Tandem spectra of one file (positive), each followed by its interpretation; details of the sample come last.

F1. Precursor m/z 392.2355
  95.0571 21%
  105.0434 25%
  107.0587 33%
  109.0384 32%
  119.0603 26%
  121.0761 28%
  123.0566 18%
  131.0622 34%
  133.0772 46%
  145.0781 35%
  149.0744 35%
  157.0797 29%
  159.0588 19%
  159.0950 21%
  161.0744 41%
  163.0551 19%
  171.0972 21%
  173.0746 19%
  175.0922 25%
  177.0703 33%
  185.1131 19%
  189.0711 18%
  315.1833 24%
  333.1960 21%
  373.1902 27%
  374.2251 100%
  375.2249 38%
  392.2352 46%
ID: Precursor loses H2O to 374.2251. By mass alone: 119.0603 C7H7N2+. No formula scored well. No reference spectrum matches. Observed at 3.5 min.

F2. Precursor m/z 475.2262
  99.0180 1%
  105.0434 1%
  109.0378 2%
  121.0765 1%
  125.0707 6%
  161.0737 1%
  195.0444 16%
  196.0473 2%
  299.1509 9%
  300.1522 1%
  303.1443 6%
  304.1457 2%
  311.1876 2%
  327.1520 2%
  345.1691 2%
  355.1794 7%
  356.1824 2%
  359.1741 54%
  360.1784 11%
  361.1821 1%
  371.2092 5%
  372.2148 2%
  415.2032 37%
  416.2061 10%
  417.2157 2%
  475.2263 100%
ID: Precursor loses C2H4O2 to 415.2032. By mass alone: 125.0707 C6H9N2O+. No formula scored well. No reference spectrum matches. Observed at 4.1 min.

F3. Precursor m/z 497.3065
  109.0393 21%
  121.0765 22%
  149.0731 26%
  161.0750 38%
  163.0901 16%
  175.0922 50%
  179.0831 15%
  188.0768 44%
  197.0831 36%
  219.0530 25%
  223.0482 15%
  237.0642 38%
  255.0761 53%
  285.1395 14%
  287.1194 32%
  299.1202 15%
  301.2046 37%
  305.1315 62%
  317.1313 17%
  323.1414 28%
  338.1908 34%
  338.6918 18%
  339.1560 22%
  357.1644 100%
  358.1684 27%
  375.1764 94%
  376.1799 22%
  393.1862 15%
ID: By mass alone: 109.0393 C5H5N2O+. No formula scored well. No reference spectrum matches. Observed at 4.4 min.

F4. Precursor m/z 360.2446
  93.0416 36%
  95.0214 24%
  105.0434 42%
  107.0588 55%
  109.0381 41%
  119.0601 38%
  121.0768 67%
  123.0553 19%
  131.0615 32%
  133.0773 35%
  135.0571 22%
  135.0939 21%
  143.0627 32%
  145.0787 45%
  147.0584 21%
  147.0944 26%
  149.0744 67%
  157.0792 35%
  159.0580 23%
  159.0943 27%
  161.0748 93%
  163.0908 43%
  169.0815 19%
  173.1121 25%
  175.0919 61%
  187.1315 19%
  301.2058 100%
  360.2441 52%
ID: By mass alone: 123.0553 C6H7N2O+, 119.0601 C7H7N2+. No formula scored well. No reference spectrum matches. Observed at 4.5 min.

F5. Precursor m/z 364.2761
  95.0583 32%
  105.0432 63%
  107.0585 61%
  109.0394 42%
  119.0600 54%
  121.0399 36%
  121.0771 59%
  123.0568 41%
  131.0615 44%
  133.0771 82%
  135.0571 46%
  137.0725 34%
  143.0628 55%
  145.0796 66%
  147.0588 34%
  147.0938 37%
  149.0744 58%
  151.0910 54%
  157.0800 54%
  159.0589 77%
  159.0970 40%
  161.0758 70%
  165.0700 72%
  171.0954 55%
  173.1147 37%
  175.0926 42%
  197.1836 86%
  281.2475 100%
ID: By mass alone: 119.0600 C7H7N2+, 109.0394 C5H5N2O+. No formula scored well. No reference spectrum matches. Observed at 4.5 min.

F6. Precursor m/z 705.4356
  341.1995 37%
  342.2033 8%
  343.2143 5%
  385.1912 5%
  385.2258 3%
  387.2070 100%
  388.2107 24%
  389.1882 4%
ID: No formula scored well. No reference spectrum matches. Observed at 4.6 min.

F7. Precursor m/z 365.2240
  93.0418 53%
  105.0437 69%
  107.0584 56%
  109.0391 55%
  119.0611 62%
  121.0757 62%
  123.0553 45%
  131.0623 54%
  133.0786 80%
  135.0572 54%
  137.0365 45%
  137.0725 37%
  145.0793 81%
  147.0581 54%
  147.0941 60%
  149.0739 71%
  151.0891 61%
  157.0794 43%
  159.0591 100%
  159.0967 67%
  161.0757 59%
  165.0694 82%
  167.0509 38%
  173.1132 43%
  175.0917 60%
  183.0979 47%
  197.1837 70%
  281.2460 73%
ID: By mass alone: 123.0553 C6H7N2O+, 109.0391 C5H5N2O+. No formula scored well. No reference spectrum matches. Observed at 4.6 min.

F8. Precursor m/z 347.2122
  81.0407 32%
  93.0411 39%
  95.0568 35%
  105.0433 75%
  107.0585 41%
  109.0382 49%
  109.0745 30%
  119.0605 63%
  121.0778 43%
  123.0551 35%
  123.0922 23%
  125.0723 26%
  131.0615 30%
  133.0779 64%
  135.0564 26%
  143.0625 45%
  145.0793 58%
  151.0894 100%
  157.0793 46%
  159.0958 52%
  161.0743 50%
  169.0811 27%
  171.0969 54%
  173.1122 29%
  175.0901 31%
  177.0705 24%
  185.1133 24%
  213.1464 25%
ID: By mass alone: 123.0922 C7H11N2+, 123.0551 C6H7N2O+, 119.0605 C7H7N2+. No formula scored well. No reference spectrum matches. Observed at 4.6 min.

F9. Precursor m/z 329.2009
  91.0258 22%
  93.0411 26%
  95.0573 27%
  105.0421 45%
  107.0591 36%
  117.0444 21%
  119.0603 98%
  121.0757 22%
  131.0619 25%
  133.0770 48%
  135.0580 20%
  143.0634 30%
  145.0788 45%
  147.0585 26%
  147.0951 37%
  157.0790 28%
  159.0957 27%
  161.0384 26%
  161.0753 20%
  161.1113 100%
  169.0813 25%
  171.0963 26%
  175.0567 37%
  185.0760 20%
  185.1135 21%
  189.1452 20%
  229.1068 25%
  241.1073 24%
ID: By mass alone: 119.0603 C7H7N2+, 117.0444 C7H5N2+. No formula scored well. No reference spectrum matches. Observed at 4.9 min.

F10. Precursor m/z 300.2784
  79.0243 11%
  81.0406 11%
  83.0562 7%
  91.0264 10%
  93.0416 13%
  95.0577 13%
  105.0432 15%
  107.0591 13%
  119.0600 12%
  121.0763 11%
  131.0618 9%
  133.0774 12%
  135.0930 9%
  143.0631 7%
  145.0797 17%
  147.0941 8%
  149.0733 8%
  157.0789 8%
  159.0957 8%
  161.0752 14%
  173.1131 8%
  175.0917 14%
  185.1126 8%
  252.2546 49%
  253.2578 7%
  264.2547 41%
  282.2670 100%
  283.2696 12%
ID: Precursor loses H2O to 282.2670. No formula scored well. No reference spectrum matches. Observed at 5.0 min.

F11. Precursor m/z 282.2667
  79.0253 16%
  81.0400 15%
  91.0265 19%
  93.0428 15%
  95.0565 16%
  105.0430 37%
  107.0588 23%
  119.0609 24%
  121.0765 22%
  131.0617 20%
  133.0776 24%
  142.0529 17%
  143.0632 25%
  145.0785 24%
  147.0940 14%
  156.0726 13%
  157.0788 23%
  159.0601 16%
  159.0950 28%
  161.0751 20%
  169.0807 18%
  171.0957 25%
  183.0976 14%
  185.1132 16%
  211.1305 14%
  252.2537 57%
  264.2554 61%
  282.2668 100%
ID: Precursor loses H2O to 264.2554. No formula scored well. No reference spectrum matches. Observed at 5.0 min.

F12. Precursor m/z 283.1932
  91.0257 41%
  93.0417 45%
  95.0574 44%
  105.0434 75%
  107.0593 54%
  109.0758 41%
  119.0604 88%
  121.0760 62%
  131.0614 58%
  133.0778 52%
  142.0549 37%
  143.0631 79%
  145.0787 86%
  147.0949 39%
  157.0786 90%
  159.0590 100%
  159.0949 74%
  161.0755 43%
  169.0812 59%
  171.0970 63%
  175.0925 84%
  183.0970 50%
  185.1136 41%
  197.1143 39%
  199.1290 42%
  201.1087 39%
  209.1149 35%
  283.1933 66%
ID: By mass alone: 119.0604 C7H7N2+, 109.0758 C6H9N2+. No formula scored well. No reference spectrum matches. Observed at 5.2 min.

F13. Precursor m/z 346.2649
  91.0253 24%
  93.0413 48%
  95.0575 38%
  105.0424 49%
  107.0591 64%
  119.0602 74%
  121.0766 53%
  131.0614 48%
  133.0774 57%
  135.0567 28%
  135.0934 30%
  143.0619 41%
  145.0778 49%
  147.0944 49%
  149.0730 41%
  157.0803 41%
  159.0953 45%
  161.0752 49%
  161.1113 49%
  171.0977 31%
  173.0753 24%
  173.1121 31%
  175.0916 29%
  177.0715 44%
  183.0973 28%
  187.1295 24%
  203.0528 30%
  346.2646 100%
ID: By mass alone: 119.0602 C7H7N2+. No formula scored well. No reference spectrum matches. Observed at 5.3 min.

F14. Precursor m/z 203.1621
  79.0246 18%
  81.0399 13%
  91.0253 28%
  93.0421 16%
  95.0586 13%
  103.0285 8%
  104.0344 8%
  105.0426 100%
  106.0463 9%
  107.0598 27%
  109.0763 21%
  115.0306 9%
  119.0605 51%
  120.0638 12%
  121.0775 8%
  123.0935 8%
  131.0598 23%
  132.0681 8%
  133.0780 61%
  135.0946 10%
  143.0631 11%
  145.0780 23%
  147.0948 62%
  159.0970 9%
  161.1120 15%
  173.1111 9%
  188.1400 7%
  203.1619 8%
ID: No formula scored well. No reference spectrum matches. Observed at 5.3 min.

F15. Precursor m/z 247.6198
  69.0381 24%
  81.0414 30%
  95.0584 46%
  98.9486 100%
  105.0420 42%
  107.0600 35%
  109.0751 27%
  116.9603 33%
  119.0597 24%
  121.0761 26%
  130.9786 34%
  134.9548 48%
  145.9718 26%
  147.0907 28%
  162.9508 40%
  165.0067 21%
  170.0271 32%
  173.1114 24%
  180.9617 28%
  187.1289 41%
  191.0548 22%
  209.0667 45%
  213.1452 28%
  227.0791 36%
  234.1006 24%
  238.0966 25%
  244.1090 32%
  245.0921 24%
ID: No formula scored well. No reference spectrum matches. Observed at 5.4 min.

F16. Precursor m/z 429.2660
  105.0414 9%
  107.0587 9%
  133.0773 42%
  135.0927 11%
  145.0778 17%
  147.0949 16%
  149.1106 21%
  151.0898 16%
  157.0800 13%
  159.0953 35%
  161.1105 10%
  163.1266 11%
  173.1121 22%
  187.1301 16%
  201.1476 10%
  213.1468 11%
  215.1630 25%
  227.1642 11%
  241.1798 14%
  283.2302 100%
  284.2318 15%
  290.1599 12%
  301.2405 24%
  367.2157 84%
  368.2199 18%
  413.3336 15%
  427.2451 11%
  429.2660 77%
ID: No formula scored well. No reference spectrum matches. Observed at 5.7 min.

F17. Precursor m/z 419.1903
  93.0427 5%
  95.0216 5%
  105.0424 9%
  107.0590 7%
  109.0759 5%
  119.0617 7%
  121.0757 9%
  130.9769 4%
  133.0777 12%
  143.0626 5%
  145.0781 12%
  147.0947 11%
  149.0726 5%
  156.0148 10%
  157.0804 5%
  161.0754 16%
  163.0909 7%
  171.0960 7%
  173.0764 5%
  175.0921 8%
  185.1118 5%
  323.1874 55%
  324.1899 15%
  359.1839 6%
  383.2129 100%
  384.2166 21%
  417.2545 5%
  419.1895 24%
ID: Precursor loses HCl to 383.2129. By mass alone: 109.0759 C6H9N2+. No formula scored well. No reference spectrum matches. Observed at 5.7 min.

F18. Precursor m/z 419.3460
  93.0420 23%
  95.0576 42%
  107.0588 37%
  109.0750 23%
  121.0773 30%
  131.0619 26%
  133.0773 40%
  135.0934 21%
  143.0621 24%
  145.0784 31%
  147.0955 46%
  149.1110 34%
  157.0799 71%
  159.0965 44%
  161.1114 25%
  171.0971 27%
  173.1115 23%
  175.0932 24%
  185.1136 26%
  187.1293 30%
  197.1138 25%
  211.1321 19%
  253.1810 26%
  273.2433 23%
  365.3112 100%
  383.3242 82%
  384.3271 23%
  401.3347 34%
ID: Precursor loses H2O to 401.3347, 2 H2O to 383.3242. No formula scored well. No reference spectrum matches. Observed at 5.9 min.

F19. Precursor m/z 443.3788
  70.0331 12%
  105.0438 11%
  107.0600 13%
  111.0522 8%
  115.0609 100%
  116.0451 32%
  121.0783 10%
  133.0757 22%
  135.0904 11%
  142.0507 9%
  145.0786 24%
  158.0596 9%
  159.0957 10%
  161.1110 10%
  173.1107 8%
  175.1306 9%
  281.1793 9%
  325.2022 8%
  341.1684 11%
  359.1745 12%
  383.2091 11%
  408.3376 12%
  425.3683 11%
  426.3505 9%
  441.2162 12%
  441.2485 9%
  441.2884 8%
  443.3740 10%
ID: Precursor loses H2O to 425.3683. By mass alone: 107.0600 C6H7N2+. No formula scored well. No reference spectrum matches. Observed at 5.9 min.

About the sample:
Organism or sample type: Sarcophyton glaucum
Instrument: maXis
Preparation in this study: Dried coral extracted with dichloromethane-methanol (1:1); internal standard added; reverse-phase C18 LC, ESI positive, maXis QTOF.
Method: C18 reverse phase, ESI positive, maXis
Latitude and longitude as deposited: 7.21 N, 134.38 E
Genotype: clade D
Extract: dichloromethane-methanol (1:1)
Material: soft coral tissue, dried
Dataset: Sarcophyton coral samples from Palau
MassIVE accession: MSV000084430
